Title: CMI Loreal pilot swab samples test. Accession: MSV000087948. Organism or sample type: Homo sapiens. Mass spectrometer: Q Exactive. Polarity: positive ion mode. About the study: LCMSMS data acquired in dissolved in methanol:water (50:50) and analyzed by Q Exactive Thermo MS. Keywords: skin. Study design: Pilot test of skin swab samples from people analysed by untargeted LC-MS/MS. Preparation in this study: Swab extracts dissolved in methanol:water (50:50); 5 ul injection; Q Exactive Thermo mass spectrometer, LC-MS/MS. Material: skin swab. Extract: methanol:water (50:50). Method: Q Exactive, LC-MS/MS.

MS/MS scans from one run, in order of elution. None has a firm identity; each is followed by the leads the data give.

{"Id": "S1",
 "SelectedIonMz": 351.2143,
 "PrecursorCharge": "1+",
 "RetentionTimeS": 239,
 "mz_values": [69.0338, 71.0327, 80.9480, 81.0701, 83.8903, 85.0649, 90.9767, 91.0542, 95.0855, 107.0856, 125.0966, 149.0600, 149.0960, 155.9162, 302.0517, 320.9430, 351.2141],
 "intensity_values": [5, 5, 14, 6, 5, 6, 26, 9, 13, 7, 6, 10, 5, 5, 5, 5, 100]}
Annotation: C18H32NaO5+; most likely C18H32O5 as [M+Na]+. No structure assigned. Another ion of the same compound would help confirm this. Confidence 0.85.
Peak assignments: 69.0338 = C4H5O+ | 81.0701 = C6H9+ | 85.0649 = C5H9O+ | 91.0542 = C7H7+ | 95.0855 = C7H11+ | 107.0856 = C8H11+ | 125.0966 = C8H13O+ | 149.0600 = C9H9O2+ | 149.0960 = C10H13O+ | 351.2141 = precursor

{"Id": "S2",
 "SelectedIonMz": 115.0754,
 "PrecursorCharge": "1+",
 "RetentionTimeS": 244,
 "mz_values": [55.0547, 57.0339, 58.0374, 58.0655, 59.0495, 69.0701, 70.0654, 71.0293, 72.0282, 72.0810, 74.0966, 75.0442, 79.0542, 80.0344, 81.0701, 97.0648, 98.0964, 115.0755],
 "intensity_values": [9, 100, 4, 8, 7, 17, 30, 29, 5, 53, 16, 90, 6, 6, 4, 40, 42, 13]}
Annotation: Neutral losses: H2O to 97.0648, CH2O2 to 69.0701. Fragments with one fitting formula: 97.0648 C6H9O+, 75.0442 C3H7O2+, 70.0654 C4H8N+, 69.0701 C5H9+, 59.0495 C3H7O+, 58.0655 C3H8N+, 57.0339 C3H5O+, 55.0547 C4H7+. Formula: undetermined. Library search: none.

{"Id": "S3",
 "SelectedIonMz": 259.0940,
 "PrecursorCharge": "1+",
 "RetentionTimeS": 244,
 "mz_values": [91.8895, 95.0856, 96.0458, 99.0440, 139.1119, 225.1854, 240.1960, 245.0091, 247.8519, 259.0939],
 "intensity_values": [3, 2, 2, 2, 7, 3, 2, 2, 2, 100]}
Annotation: Composition C13H16NaO4+; not identified further. Another ion of the same compound would help confirm this.
